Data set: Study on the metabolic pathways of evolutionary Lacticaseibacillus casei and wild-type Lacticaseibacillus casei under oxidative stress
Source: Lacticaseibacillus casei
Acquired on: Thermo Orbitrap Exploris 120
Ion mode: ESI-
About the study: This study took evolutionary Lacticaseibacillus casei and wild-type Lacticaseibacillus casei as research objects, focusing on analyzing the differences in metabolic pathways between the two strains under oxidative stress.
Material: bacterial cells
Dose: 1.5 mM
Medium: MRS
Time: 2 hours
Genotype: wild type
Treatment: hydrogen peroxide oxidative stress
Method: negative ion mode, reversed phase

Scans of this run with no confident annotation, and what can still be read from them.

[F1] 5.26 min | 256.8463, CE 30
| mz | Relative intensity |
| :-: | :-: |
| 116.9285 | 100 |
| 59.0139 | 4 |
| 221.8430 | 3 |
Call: Reads as inorganic or metal-containing ion.

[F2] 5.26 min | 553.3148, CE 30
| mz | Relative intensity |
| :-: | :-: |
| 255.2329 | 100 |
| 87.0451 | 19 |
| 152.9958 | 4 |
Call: Tentative composition C26H50O10P-.
Peak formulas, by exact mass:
- 87.0451: C4H7O2-
- 255.2329: C16H31O2-

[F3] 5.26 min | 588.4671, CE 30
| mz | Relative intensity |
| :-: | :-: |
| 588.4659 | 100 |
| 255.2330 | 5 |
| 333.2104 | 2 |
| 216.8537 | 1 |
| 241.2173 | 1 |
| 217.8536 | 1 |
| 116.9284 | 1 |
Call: Ranked ion formulas (unconfirmed): C33H66NO5S- 0.24.

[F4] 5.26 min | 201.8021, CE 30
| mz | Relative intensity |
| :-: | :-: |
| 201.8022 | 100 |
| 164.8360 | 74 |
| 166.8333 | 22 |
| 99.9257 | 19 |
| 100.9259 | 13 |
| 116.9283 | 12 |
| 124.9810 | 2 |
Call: Reads as inorganic or metal-containing ion.

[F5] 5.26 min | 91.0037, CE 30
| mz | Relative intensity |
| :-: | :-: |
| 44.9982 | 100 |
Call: The ion is C2H3O4-. A better scan would help confirm this.
Peak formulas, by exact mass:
- 44.9982: CHO2- (loss of CH2O2)

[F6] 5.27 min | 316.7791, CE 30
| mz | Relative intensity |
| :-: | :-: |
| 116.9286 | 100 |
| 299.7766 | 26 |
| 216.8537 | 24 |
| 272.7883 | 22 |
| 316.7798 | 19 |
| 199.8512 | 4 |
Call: Reads as inorganic or metal-containing ion.

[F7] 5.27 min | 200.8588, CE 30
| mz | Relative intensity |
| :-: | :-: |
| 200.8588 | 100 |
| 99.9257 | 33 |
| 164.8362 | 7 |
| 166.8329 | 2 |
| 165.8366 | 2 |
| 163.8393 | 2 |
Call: Reads as inorganic or metal-containing ion.

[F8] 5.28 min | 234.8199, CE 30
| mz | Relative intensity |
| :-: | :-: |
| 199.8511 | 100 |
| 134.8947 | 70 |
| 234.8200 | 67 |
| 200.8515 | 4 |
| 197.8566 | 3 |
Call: Reads as inorganic or metal-containing ion.

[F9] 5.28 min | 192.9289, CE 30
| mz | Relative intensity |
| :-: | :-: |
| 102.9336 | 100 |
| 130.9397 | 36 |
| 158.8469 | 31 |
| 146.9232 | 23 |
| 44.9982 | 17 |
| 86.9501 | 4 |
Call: Reads as inorganic or metal-containing ion.

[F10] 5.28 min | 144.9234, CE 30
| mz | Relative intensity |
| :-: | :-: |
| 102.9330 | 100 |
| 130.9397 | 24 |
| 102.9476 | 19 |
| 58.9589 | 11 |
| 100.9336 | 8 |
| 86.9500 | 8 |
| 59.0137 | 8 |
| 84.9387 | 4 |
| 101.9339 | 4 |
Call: Reads as inorganic or metal-containing ion.

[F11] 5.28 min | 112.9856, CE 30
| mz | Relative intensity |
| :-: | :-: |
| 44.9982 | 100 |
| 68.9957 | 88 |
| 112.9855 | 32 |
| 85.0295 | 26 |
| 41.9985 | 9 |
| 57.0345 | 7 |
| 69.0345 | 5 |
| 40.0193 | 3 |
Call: The ion is C2F3O2-.

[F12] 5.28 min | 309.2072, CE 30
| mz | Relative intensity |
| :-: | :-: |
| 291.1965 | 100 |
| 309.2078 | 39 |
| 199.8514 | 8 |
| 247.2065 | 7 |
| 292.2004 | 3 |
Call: A weak lead: FA 18:3;O2, C18H30O4, [M-H]-.
Peak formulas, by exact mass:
- 247.2065: C17H27O- (loss of CH2O3)
- 291.1965: C18H27O3- (loss of H2O)
- 309.2078: precursor

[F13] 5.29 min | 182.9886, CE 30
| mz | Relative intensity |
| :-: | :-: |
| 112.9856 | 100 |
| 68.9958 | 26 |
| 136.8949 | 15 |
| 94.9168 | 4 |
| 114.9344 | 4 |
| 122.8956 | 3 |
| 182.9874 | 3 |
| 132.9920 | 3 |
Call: Reads as inorganic or metal-containing ion.

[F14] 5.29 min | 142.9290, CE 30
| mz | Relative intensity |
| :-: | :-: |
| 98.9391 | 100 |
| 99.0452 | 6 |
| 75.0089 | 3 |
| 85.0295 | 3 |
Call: Reads as inorganic or metal-containing ion.

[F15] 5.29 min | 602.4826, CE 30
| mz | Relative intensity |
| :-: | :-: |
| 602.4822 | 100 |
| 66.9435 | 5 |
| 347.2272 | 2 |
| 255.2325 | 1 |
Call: Tentative composition C34H68NO5S-.

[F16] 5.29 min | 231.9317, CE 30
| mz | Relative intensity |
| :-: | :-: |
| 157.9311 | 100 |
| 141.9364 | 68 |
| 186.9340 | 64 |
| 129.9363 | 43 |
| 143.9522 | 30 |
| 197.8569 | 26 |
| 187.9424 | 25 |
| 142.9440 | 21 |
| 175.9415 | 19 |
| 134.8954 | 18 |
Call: Reads as inorganic or metal-containing ion.

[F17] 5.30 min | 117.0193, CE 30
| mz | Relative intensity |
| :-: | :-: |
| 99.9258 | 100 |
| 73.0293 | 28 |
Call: The ion is C4H5O4-. The spectrum may be mixed.

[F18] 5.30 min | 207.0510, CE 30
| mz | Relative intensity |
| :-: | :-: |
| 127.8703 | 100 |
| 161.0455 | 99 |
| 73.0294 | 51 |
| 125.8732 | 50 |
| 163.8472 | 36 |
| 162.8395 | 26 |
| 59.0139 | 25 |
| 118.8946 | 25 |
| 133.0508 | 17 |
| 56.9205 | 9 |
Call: The ion is C7H11O7-. Some main peaks are unassigned, so the spectrum may be mixed.

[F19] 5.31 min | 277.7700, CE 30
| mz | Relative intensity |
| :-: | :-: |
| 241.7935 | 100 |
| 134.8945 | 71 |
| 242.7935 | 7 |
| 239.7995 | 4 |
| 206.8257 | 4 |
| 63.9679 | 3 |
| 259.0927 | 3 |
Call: Reads as inorganic or metal-containing ion.

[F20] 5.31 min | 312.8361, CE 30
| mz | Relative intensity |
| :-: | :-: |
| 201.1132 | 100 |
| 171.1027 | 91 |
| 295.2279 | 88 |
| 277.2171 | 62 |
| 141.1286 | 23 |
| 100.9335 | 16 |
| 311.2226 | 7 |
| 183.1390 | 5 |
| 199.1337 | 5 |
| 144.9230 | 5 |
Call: Reads as inorganic or metal-containing ion. A better scan would help confirm this. The spectrum may be mixed.

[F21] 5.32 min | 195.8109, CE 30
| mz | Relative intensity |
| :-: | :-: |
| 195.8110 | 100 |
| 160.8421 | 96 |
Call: Reads as inorganic or metal-containing ion.

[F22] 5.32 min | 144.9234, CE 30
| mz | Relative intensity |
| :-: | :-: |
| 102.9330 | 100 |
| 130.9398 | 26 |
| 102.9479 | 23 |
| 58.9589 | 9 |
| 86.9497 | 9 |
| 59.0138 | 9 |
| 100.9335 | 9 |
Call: Reads as inorganic or metal-containing ion.

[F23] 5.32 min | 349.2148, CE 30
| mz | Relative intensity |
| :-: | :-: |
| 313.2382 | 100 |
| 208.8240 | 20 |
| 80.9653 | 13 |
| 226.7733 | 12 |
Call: Tentative composition C18H34ClO4-.
Peak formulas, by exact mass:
- 313.2382: C18H33O4- (loss of HCl)

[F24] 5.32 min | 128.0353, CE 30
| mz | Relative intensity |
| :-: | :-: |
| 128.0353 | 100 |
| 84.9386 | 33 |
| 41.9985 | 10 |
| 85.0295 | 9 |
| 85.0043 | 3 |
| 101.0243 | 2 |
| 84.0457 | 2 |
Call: The ion is C5H6NO3-.

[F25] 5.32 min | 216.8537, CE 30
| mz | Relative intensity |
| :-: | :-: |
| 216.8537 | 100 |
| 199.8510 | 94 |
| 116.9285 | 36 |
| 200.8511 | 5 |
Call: Reads as inorganic or metal-containing ion.

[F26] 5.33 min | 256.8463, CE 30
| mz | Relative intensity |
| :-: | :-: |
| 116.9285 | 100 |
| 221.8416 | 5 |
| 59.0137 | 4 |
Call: Reads as inorganic or metal-containing ion.

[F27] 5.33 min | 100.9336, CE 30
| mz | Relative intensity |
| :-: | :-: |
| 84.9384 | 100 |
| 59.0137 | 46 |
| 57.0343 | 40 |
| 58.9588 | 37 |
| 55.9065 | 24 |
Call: Unknown.

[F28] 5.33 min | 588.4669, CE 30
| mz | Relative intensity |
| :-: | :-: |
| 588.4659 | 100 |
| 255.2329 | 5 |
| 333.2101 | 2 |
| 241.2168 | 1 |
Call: Tentative composition C33H66NO5S-.
Peak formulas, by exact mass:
- 241.2168: C15H29O2-
- 255.2329: C16H31O2-
- 333.2101: C17H33O4S-
- 588.4659: precursor
Candidates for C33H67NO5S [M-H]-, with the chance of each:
- 2-(hexadecanoylamino)-3-hydroxyheptadecane-1-sulfonic acid, CCCCCCCCCCCCCCCC(=O)NC(CS(=O)(=O)O)C(O)CCCCCCCCCCCCCC, p=21%
- something else, p=79%

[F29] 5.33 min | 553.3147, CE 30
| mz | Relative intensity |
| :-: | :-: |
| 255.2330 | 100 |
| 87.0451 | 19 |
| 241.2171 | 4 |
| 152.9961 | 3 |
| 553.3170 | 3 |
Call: Tentative composition C26H50O10P-.
Peak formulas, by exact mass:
- 87.0451: C4H7O2-
- 255.2330: C16H31O2-
- 553.3170: precursor

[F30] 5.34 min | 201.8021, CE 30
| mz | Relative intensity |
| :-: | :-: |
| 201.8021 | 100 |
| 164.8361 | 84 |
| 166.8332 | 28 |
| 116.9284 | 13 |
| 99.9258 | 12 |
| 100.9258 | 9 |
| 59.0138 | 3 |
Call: Reads as inorganic or metal-containing ion.
